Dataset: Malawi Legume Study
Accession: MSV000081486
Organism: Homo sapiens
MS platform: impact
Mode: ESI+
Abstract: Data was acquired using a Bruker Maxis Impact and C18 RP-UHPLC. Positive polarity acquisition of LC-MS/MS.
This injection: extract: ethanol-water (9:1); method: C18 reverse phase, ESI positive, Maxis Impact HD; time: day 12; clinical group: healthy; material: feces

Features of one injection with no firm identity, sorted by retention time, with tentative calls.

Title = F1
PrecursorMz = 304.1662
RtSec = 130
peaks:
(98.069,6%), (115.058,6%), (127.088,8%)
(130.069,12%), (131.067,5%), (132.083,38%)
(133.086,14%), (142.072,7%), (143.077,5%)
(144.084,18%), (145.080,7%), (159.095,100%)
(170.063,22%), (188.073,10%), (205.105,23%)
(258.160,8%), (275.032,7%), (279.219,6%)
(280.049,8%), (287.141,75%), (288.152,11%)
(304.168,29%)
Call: C16H22N3O3+; most likely C16H21N3O3 as [M+H]+. No structure assigned. Some main peaks are unassigned, so the spectrum may be mixed.

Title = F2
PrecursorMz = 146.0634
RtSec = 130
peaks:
(89.121,9%), (128.052,34%) [C6H10NS+], (128.089,7%)
(129.080,7%), (130.071,9%), (146.063,100%) [precursor]
Call: C6H12NOS+; most likely C6H11NOS as [M+H]+. No structure assigned. (p = 0.89)

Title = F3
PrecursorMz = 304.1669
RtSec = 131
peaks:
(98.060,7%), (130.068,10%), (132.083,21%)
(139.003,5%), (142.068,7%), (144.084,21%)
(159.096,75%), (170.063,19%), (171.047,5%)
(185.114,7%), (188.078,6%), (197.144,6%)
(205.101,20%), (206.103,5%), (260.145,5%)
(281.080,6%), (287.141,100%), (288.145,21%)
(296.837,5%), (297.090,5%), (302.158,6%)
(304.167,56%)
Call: Best ion formula, uncertain: C16H22N3O3+.

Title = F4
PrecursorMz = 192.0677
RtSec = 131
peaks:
(107.051,3%), (118.068,3%), (128.053,16%) [C6H10NS+]
(132.046,2%), (133.068,2%), (139.983,2%)
(146.025,3%), (146.063,100%) [C6H12NOS+], (147.064,7%)
(172.017,3%), (174.059,34%) [C7H12NO2S+], (174.084,4%)
(192.068,14%) [precursor]
Call: C7H14NO3S+; most likely C7H13NO3S as [M+H]+. No structure assigned. (p = 0.80)

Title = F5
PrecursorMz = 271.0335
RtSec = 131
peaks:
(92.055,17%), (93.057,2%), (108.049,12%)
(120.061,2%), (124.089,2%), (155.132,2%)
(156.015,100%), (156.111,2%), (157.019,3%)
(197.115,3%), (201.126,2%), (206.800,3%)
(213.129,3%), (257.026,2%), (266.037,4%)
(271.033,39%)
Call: The ion is C9H11N4O2S2+. This scan alone may not settle the call.

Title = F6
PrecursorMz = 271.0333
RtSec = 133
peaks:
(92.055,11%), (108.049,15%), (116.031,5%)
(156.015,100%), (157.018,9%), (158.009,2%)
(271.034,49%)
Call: sulfamethizole, Cc1nnc(NS(=O)(=O)c2ccc(N)cc2)s1; C9H10N4O2S2, [M+H]+. No standard was run.

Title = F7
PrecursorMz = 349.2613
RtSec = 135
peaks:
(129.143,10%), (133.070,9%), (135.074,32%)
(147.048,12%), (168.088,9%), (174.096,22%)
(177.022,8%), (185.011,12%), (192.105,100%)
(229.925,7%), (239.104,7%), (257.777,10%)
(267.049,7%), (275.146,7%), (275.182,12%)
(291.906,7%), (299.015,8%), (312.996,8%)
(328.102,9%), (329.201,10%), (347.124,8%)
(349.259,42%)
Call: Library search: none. No confident formula.

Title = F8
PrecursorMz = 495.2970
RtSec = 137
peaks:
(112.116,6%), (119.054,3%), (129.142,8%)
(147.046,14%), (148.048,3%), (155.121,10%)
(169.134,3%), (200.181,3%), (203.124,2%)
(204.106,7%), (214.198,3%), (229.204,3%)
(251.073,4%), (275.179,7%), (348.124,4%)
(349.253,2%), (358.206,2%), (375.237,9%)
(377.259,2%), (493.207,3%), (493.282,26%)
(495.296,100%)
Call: The ion is C28H39N4O4+. This scan alone may not settle the call.

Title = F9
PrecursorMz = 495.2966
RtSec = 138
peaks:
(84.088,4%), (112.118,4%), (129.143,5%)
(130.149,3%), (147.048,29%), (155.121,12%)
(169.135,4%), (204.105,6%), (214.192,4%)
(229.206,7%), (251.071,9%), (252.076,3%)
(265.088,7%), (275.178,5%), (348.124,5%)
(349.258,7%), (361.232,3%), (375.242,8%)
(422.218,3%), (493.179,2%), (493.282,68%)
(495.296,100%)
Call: The ion is C28H39N4O4+. This scan alone may not settle the call.

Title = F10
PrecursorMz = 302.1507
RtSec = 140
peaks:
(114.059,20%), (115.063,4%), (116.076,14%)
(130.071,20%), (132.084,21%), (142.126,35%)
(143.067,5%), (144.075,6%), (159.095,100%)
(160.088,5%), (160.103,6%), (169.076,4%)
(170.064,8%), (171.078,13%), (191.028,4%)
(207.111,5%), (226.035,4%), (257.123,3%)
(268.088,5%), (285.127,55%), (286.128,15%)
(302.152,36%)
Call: The ion is C16H20N3O3+. This scan alone may not settle the call. Some main peaks are unassigned, so the spectrum may be mixed.

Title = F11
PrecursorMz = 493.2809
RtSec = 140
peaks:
(98.103,2%), (119.053,3%), (120.061,2%)
(129.143,3%), (145.031,2%), (155.117,3%) [C8H15N2O+]
(203.093,2%) [C10H11N4O+], (214.194,7%), (229.205,4%)
(251.071,8%) [C16H11O3+], (263.076,3%) [C11H11N4O4+], (265.087,9%) [C17H13O3+]
(266.090,2%), (280.096,3%) [C17H14NO3+], (320.125,2%)
(348.122,6%) [C21H18NO4+], (375.242,2%) [C25H31N2O+], (419.198,2%) [C25H27N2O4+]
(422.217,2%), (475.274,2%) [C28H35N4O3+], (476.265,2%)
(493.280,100%) [precursor]
Call: C28H37N4O4+; most likely C28H36N4O4 as [M+H]+. No structure assigned. This scan alone may not settle the call. (p = 0.78).
Chance of each structure for C28H36N4O4 [M+H]+: O=C1C2c3cc(ccc3OC2c2ccc(O)cc2)C2CC(O)=NCCCN1CCCCNCCCN2: 30% | O=C1CC2NCCCNCCCCN(CCCN1)C(=O)C1c3c(cccc32)OC1c1ccc(O)cc1: 9% | O=C1CC2NCCCNCCCCN(CCCN1)C(=O)C=Cc1ccc(O)c(c1)Oc1ccc2cc1: 4% | other: 57%

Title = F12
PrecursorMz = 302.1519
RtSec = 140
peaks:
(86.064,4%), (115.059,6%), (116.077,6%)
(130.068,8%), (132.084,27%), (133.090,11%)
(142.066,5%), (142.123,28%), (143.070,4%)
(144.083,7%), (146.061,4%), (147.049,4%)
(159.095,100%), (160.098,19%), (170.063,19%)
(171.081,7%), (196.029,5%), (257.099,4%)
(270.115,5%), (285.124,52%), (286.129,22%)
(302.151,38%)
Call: The ion is C16H20N3O3+. This scan alone may not settle the call.

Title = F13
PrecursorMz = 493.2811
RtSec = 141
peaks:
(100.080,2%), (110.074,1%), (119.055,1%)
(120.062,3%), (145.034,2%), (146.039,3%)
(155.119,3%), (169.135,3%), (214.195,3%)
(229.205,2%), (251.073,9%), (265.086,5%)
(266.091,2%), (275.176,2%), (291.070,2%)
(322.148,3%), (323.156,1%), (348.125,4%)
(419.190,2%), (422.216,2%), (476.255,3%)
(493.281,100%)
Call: Best ion formula, uncertain: C28H37N4O4+. This scan alone may not settle the call.

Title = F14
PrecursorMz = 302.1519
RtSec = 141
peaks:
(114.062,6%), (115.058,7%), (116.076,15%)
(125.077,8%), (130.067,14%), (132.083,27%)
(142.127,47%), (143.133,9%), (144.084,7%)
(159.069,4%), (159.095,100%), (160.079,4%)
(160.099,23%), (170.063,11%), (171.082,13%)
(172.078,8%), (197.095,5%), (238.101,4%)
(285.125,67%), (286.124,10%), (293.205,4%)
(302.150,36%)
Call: The ion is C16H20N3O3+. This scan alone may not settle the call. Some main peaks are unassigned, so the spectrum may be mixed.

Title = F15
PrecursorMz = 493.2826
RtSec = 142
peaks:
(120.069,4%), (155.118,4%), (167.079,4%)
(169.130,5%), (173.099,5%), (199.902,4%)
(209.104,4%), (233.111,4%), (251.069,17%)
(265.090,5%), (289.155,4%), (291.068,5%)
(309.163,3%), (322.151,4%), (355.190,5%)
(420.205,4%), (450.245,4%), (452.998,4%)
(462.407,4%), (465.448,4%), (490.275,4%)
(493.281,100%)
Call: Best ion formula, uncertain: C28H37N4O4+. This scan alone may not settle the call.

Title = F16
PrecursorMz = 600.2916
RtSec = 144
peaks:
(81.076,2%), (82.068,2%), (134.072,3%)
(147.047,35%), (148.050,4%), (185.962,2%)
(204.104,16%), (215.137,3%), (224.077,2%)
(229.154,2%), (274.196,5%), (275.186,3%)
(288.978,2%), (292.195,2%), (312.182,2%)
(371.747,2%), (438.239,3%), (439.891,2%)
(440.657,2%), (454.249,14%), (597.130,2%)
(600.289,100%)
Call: Best ion formula, uncertain: C31H42N3O9+. This scan alone may not settle the call.

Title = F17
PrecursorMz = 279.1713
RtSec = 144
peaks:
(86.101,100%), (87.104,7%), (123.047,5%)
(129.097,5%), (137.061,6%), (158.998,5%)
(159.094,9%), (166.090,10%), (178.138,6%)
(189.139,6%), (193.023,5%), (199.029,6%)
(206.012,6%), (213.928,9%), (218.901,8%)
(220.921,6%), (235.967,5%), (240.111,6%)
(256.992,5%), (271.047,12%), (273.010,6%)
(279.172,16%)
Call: C15H23N2O3+; most likely C15H22N2O3 as [M+H]+. No structure assigned. Some main peaks are unassigned, so the spectrum may be mixed.

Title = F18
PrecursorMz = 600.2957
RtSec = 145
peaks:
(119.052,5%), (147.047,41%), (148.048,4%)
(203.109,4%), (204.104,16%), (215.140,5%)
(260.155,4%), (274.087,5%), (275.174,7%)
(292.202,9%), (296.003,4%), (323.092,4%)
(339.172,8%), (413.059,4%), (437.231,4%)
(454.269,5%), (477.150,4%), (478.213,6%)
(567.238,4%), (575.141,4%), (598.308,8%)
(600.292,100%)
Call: Best ion formula, uncertain: C31H42N3O9+. This scan alone may not settle the call.

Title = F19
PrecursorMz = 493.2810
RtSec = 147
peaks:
(98.101,1%), (119.053,2%), (120.061,3%)
(129.143,1%), (146.039,1%), (155.122,5%)
(212.174,1%) [C11H22N3O+], (214.193,2%), (229.206,5%)
(231.101,1%) [C14H15O3+], (237.096,1%), (251.072,6%) [C16H11O3+]
(252.077,2%), (253.085,1%) [C16H13O3+], (265.088,19%)
(266.089,3%), (322.143,1%) [C20H20NO3+], (419.194,2%) [C25H27N2O4+]
(450.237,1%) [C26H32N3O4+], (464.255,2%) [C27H34N3O4+], (476.256,1%) [C28H34N3O4+]
(493.281,100%) [precursor]
Call: [M+H]+ of C28H36N4O4; a weak lead is O=C1C2c3cc(ccc3OC2c2ccc(O)cc2)C2CC(O)=NCCCN1CCCCNCCCN2 or something close to it. Likely class: 2-arylbenzofuran flavonoids. (p = 0.51).
Chance of each structure for C28H36N4O4 [M+H]+: O=C1C2c3cc(ccc3OC2c2ccc(O)cc2)C2CC(O)=NCCCN1CCCCNCCCN2: 35% | O=C1CC2NCCCNCCCCN(CCCN1)C(=O)C=Cc1ccc(O)c(c1)Oc1ccc2cc1: 12% | O=C1CC2NCCCNCCCCN(CCCN1)C(=O)C1c3c(cccc32)OC1c1ccc(O)cc1: 11% | O=C1CC2NCCCCNCCCN(CCCN1)C(=O)C1c3cc2ccc3OC1c1ccc(O)cc1: 6% | other: 36%

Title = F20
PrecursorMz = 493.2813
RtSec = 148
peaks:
(98.101,1%), (119.053,3%), (120.061,4%)
(129.143,2%), (145.033,1%), (146.040,1%)
(155.121,6%), (169.136,1%), (214.193,2%)
(229.204,6%), (251.072,8%), (253.086,1%) [C16H13O3+]
(265.088,19%), (266.091,4%), (322.145,1%) [C20H20NO3+]
(348.156,1%), (419.198,2%) [C25H27N2O4+], (450.240,1%) [C26H32N3O4+]
(464.255,4%) [C27H34N3O4+], (465.260,1%), (476.254,1%) [C28H34N3O4+]
(493.281,100%) [precursor]
Call: [M+H]+ of C28H36N4O4; a weak lead is O=C1C2c3cc(ccc3OC2c2ccc(O)cc2)C2CC(O)=NCCCN1CCCCNCCCN2 or something close to it. (p = 0.51).
Chance of each structure for C28H36N4O4 [M+H]+: O=C1C2c3cc(ccc3OC2c2ccc(O)cc2)C2CC(O)=NCCCN1CCCCNCCCN2: 35% | O=C1CC2NCCCNCCCCN(CCCN1)C(=O)C=Cc1ccc(O)c(c1)Oc1ccc2cc1: 12% | O=C1CC2NCCCNCCCCN(CCCN1)C(=O)C1c3c(cccc32)OC1c1ccc(O)cc1: 11% | O=C1CC2NCCCCNCCCN(CCCN1)C(=O)C1c3cc2ccc3OC1c1ccc(O)cc1: 6% | other: 36%

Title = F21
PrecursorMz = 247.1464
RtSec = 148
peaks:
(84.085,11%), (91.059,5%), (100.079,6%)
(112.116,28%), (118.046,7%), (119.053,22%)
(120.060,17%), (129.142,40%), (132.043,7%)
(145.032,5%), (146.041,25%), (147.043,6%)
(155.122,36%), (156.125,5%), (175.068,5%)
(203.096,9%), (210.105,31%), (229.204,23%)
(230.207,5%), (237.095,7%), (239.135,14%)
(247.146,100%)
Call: Best ion formula, uncertain: C14H19N2O2+. This scan alone may not settle the call. Some main peaks are unassigned, so the spectrum may be mixed.

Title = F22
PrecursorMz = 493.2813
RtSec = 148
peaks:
(98.101,1%), (119.053,2%), (120.060,3%)
(145.031,1%), (146.039,1%), (155.121,6%)
(212.178,1%), (214.194,2%), (229.204,4%)
(237.092,1%) [C16H13O2+], (247.078,1%), (251.072,6%) [C16H11O3+]
(253.087,1%) [C16H13O3+], (265.087,18%) [C17H13O3+], (266.091,4%)
(322.144,1%) [C20H20NO3+], (419.197,2%) [C25H27N2O4+], (450.238,1%) [C26H32N3O4+]
(464.256,3%) [C27H34N3O4+], (465.256,1%), (476.255,1%) [C28H34N3O4+]
(493.281,100%) [precursor]
Call: [M+H]+ of C28H36N4O4; a weak lead is O=C1C2c3cc(ccc3OC2c2ccc(O)cc2)C2CC(O)=NCCCN1CCCCNCCCN2 or something close to it. (p = 0.51).
Chance of each structure for C28H36N4O4 [M+H]+: O=C1C2c3cc(ccc3OC2c2ccc(O)cc2)C2CC(O)=NCCCN1CCCCNCCCN2: 35% | O=C1CC2NCCCNCCCCN(CCCN1)C(=O)C=Cc1ccc(O)c(c1)Oc1ccc2cc1: 12% | O=C1CC2NCCCNCCCCN(CCCN1)C(=O)C1c3c(cccc32)OC1c1ccc(O)cc1: 11% | O=C1CC2NCCCCNCCCN(CCCN1)C(=O)C1c3cc2ccc3OC1c1ccc(O)cc1: 6% | other: 36%
